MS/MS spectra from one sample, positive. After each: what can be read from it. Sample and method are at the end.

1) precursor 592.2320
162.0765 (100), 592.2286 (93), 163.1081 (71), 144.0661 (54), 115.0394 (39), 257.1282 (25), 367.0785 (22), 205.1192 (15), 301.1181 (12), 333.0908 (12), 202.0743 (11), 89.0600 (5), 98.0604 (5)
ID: Low-mass fragments fit 163.1081 C6H15N2O3+, 162.0765 C6H12NO4+, 144.0661 C6H10NO3+, 115.0394 C5H7O3+, 89.0600 C4H9O2+. RT = 5.8 min

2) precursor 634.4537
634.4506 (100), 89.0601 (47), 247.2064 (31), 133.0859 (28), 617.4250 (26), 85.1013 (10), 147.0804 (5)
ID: Low-mass fragments fit 89.0601 C4H9O2+, 85.1013 C6H13+. Possible markers: 89.0601 (polyethylene glycol unit). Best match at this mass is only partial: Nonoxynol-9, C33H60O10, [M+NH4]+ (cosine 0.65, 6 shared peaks). RT = 12.8 min

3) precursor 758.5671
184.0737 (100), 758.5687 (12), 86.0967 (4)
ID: Probably PC 34:2, C42H80NO8P, as [M+H]+. Estimated probability 0.88. RT = 17.9 min.
Peak formulas, by exact mass: 86.0967 C5H12N+; 184.0737 C5H15NO4P+; 758.5687 precursor

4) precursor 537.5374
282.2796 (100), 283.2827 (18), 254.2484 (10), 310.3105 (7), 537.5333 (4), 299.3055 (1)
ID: Likely formula C34H68N2O2 ([M+H]+, ion C34H69N2O2+). Likely class: Fatty Acyls. Estimated probability 0.77. RT = 22.4 min.
Peak formulas, by exact mass: 254.2484 C16H32NO+; 282.2796 C18H36NO+; 310.3105 C20H40NO+; 537.5333 precursor
Possible structures for C34H68N2O2 [M+H]+ (probability): N-[2-(hexadecanoylamino)ethyl]hexadecanamide, CCCCCCCCCCCCCCCC(=O)NCCNC(=O)CCCCCCCCCCCCCCC (0.44); none of these (0.56)

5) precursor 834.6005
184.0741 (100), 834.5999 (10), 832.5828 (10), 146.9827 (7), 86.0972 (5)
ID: Likely formula C48H84NO8P ([M+H]+, ion C48H85NO8P+). Likely class: Glycerophospholipids. Estimated probability 0.88. RT = 22.7 min.
Peak formulas, by exact mass: 86.0972 C5H12N+; 184.0741 C5H15NO4P+; 834.5999 precursor

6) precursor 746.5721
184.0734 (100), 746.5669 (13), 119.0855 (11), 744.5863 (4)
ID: Likely formula C41H80NO8P ([M+H]+, ion C41H81NO8P+). Likely class: Glycerophospholipids. Estimated probability 0.82. RT = 19.3 min.
Peak formulas, by exact mass: 119.0855 C9H11+; 184.0734 C5H15NO4P+; 746.5669 precursor

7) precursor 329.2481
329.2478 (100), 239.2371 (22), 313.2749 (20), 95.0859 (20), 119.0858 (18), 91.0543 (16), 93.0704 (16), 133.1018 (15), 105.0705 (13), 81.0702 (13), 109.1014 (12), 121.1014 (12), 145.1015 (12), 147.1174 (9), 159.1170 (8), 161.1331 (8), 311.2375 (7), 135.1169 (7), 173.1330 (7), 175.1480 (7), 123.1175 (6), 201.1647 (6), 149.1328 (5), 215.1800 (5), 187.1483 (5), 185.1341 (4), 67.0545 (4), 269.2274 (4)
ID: Composition C22H33O2+; not identified further. Estimated probability 1.00. RT = 14.7 min.
Peak formulas, by exact mass: 67.0545 C5H7+; 81.0702 C6H9+; 91.0543 C7H7+; 93.0704 C7H9+; 95.0859 C7H11+; 105.0705 C8H9+; 109.1014 C8H13+; 119.0858 C9H11+; 121.1014 C9H13+; 123.1175 C9H15+; 133.1018 C10H13+; 135.1169 C10H15+; 145.1015 C11H13+; 147.1174 C11H15+; 149.1328 C11H17+; 159.1170 C12H15+; 161.1331 C12H17+; 173.1330 C13H17+; 175.1480 C13H19+; 187.1483 C14H19+; 201.1647 C15H21+; 215.1800 C16H23+; 269.2274 C20H29+ (C2H4O2 lost); 311.2375 C22H31O+ (H2O lost); 329.2478 precursor

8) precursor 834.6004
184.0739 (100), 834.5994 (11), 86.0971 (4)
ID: Probably PC 40:6, C48H84NO8P, as [M+H]+. Estimated probability 0.84. RT = 17.1 min.
Peak formulas, by exact mass: 86.0971 C5H12N+; 184.0739 C5H15NO4P+; 834.5994 precursor

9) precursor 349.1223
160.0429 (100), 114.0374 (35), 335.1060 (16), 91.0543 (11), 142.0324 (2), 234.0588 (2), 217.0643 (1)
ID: [M+H]+ of C17H20N2O4S; a weak lead is CC1(C)SC2C(NC(=O)CCc3ccccc3)C(=O)N2C1C(=O)O or something close to it. Likely class: Peptidomimetics. Estimated probability 0.51. RT = 6.8 min.
Peak formulas, by exact mass: 91.0543 C7H7+; 114.0374 C5H8NS+; 160.0429 C6H10NO2S+; 335.1060 C16H19N2O4S+ (CH2 lost)

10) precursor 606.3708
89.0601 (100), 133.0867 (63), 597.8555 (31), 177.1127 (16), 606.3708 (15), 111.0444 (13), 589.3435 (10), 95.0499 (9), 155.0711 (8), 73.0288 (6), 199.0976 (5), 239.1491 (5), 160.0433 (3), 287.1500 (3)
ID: Low-mass fragments fit 155.0711 C8H11O3+, 133.0867 C6H13O3+, 111.0444 C6H7O2+, 95.0499 C6H7O+, 89.0601 C4H9O2+, 73.0288 C3H5O2+. Possible markers: 133.0867 (polyethylene glycol unit), 89.0601 (polyethylene glycol unit). RT = 6.1 min

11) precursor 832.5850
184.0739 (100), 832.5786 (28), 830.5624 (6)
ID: Probably PC 40:7, C48H82NO8P, as [M+H]+. This scan alone may not settle the call. Estimated probability 0.75. RT = 21.0 min.
Peak formulas, by exact mass: 184.0739 C5H15NO4P+; 832.5786 precursor

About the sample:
Organism: Mus musculus
MS platform: impact II
Preparation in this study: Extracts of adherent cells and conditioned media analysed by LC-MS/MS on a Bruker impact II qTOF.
Treatment: exposed to B. thailandensis
Dose: MOI 200
Material: conditioned medium
Strain: RAW264.7
Time: 3 h post exposure
Project: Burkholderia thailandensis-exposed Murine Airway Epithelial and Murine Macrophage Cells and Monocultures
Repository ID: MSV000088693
